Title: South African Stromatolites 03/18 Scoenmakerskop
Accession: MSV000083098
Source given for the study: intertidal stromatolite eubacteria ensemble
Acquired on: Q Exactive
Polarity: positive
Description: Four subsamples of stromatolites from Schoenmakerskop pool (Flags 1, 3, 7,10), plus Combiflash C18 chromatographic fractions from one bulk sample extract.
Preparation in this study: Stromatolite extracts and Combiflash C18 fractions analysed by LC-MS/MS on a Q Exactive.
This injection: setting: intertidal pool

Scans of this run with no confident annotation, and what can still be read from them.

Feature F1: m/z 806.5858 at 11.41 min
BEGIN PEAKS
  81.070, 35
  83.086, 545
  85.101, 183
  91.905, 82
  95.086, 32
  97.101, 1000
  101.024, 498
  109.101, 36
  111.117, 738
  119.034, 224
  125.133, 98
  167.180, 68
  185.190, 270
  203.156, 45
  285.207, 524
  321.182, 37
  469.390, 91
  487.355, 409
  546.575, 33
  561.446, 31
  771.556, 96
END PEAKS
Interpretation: Low-mass fragments fit 167.180 C12H23+, 125.133 C9H17+, 119.034 C4H7O4+, 111.117 C8H15+, 101.024 C4H5O3+, 97.101 C7H13+, 85.101 C6H13+, 83.086 C6H11+.

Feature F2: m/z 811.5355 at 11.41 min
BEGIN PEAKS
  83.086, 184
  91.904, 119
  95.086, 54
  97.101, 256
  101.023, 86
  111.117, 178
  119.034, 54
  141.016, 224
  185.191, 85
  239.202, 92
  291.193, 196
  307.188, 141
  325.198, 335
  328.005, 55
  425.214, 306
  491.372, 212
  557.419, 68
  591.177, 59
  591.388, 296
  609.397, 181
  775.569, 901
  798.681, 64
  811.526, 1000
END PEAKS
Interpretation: Low-mass fragments fit 119.034 C4H7O4+, 111.117 C8H15+, 101.023 C4H5O3+, 97.101 C7H13+, 95.086 C7H11+, 83.086 C6H11+.

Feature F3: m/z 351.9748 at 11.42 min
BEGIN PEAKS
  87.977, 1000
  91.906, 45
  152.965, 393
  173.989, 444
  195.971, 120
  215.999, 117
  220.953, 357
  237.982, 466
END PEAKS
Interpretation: Reads as inorganic or metal-containing ion. Estimated probability 0.80.

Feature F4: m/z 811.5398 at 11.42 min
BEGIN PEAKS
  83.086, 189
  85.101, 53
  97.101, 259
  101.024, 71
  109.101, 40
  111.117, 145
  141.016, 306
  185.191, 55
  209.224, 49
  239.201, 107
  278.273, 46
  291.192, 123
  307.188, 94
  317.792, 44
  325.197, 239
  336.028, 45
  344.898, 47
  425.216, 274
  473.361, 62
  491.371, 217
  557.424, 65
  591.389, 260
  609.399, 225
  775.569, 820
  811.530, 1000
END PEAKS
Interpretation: Low-mass fragments fit 111.117 C8H15+, 101.024 C4H5O3+, 97.101 C7H13+, 85.101 C6H13+, 83.086 C6H11+.

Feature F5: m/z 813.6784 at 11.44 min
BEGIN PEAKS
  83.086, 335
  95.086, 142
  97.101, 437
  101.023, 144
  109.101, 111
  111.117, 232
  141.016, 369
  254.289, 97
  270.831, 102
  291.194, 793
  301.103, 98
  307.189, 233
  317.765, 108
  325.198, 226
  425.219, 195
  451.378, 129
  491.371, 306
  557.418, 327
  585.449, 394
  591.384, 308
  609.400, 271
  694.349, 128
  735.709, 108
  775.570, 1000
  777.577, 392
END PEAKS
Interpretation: Low-mass fragments fit 111.117 C8H15+, 109.101 C8H13+, 101.023 C4H5O3+, 97.101 C7H13+, 95.086 C7H11+, 83.086 C6H11+.

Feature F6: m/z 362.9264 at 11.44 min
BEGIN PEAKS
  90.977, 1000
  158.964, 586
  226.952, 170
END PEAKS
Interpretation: Likely salt cluster ion: C5H5O10Na6+. Estimated probability 0.94.

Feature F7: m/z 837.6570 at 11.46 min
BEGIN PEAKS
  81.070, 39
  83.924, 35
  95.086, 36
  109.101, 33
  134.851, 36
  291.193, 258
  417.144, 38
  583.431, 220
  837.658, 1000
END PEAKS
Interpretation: Low-mass fragments fit 109.101 C8H13+, 95.086 C7H11+, 81.070 C6H9+.

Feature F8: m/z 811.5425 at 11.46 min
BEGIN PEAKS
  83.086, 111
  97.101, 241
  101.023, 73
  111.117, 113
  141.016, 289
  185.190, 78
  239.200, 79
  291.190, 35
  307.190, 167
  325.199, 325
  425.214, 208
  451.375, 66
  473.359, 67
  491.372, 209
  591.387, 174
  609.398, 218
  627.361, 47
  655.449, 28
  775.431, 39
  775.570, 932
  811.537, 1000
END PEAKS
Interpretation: Low-mass fragments fit 111.117 C8H15+, 101.023 C4H5O3+, 97.101 C7H13+, 83.086 C6H11+.

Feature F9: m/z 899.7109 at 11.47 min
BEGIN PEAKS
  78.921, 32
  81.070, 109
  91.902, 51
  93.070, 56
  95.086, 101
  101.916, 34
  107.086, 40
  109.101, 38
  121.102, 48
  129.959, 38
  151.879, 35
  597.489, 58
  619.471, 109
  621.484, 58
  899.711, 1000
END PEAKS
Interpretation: Ion formula probably C57H96NaO6+. Estimated probability 0.75.
Annotated peaks: 81.070 C6H9+; 93.070 C7H9+; 95.086 C7H11+; 107.086 C8H11+; 109.101 C8H13+; 121.102 C9H13+; 597.489 C39H65O4+; 899.711 precursor

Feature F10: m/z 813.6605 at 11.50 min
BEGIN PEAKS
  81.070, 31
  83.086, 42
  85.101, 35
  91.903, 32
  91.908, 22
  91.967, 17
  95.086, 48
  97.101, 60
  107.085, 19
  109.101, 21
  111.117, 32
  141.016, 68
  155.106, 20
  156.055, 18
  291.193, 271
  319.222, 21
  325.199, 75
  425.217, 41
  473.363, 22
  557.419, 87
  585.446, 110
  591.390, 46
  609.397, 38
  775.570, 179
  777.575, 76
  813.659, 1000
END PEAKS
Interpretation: Low-mass fragments fit 155.106 C9H15O2+, 111.117 C8H15+, 109.101 C8H13+, 97.101 C7H13+, 95.086 C7H11+, 85.101 C6H13+, 83.086 C6H11+, 81.070 C6H9+.

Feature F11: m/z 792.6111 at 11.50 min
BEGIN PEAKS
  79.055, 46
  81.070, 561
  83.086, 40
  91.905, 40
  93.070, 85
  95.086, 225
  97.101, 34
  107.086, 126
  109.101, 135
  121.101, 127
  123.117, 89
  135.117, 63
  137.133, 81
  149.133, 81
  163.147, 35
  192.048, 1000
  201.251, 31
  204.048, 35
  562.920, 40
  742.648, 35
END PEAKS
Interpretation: Low-mass fragments fit 149.133 C11H17+, 137.133 C10H17+, 135.117 C10H15+, 123.117 C9H15+, 121.101 C9H13+, 109.101 C8H13+, 107.086 C8H11+, 95.086 C7H11+, 93.070 C7H9+, 81.070 C6H9+.

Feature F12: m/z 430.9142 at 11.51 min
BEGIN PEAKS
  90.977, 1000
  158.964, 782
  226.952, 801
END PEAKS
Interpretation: Likely salt cluster ion: C6H6O12Na7+. Estimated probability 0.84.

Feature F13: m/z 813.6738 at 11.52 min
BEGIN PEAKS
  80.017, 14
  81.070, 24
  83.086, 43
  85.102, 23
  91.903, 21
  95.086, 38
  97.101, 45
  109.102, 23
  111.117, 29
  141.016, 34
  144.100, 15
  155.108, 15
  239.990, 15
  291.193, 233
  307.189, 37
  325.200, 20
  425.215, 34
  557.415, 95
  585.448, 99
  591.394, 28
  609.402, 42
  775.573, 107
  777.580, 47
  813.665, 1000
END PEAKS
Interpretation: Low-mass fragments fit 111.117 C8H15+, 109.102 C8H13+, 97.101 C7H13+, 95.086 C7H11+, 85.102 C6H13+, 83.086 C6H11+, 81.070 C6H9+.

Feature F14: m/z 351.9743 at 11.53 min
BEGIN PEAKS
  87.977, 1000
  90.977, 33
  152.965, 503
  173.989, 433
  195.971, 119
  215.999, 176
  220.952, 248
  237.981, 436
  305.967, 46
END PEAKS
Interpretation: Reads as inorganic or metal-containing ion. Estimated probability 0.80.

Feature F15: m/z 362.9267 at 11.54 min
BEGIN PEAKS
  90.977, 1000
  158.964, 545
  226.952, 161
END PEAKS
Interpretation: Likely salt cluster ion: C5H5O10Na6+. Estimated probability 0.94.

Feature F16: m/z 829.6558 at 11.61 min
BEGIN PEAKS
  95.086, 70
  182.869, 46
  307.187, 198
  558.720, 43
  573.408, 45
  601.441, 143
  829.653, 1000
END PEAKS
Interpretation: Ion formula probably C54H86NO5+. The selected precursor is its M+1 isotope peak.
